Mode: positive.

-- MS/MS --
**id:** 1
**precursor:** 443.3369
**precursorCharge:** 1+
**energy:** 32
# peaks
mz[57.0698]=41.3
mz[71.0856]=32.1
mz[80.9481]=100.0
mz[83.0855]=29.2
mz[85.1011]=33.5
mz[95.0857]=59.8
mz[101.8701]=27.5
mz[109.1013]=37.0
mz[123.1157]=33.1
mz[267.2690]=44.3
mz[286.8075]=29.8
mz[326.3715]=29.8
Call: Main product ions: 267.2690 C18H35O+, 95.0857 C7H11+, 57.0698 C4H9+. Tentative composition C25H47O6+. Estimated probability 0.70. The spectrum may be mixed. Observed at 16.4 min.

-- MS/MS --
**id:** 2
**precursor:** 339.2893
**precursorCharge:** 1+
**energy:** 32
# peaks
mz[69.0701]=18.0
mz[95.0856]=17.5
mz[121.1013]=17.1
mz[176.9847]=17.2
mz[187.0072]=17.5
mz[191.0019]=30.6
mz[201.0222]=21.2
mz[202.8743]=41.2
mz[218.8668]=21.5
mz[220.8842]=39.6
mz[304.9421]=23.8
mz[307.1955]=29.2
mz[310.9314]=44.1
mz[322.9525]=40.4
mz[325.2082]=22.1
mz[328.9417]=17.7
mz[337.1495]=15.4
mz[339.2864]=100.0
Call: Low-mass fragments fit 121.1013 C9H13+, 95.0856 C7H11+, 69.0701 C5H9+. The spectrum may be mixed. Observed at 16.4 min.

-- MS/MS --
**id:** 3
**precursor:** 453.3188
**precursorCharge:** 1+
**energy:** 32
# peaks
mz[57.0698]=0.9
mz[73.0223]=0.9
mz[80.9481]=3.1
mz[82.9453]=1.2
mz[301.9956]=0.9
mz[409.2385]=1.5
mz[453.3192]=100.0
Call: Composition C24H46NaO6+; not identified further. Another ion of the same compound would help confirm this. Observed at 16.4 min.

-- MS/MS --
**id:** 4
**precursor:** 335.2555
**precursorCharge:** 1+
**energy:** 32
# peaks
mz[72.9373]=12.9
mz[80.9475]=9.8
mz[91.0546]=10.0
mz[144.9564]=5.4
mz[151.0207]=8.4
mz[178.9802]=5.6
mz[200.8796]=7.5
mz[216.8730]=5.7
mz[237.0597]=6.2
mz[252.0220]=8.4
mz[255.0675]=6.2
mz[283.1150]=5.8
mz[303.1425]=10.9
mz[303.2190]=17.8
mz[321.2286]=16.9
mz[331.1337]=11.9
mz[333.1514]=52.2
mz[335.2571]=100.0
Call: Low-mass fragments fit 91.0546 C7H7+. The spectrum may be mixed. Observed at 16.4 min.

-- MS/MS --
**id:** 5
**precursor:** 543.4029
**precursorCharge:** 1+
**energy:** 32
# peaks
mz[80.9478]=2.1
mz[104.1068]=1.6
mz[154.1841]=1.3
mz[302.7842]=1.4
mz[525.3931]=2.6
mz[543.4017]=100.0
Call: Neutral losses: H2O to 525.3931. Tentative composition C32H56NaO5+. Another ion of the same compound would help confirm this. Observed at 16.4 min.

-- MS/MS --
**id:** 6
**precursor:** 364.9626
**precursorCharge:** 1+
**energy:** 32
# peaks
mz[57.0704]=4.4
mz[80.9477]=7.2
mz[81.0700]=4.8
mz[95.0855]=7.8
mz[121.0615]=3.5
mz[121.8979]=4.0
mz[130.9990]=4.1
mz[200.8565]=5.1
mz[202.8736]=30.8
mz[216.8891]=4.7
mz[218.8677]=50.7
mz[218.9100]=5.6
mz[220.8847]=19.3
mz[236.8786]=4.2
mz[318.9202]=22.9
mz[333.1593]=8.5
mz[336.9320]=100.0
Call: Likely inorganic or metal-containing ion. Estimated probability 0.80. The spectrum may be mixed. Observed at 16.4 min.

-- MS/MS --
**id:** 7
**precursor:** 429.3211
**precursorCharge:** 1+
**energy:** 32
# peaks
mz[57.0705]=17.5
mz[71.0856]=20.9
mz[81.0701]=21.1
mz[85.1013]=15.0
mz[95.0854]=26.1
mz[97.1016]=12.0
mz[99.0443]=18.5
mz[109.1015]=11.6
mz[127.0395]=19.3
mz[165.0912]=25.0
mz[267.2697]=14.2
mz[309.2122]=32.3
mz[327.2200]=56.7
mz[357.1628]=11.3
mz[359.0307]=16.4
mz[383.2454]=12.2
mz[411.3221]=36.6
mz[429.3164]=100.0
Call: Low-mass fragments fit 95.0854 C7H11+, 81.0701 C6H9+, 71.0856 C5H11+. The spectrum may be mixed. Observed at 16.5 min.

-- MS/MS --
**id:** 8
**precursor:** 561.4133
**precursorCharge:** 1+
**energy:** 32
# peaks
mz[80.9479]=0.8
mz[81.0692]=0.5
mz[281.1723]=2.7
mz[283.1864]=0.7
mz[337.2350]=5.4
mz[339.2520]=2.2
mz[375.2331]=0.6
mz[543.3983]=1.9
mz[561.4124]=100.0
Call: Tentative composition C32H58NaO6+. This scan alone may not settle the call. Estimated probability 0.70. Observed at 16.5 min.

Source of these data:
Organism or sample type: Homo sapiens
MS platform: Thermo Q Exactive HF-X Orbitrap
Run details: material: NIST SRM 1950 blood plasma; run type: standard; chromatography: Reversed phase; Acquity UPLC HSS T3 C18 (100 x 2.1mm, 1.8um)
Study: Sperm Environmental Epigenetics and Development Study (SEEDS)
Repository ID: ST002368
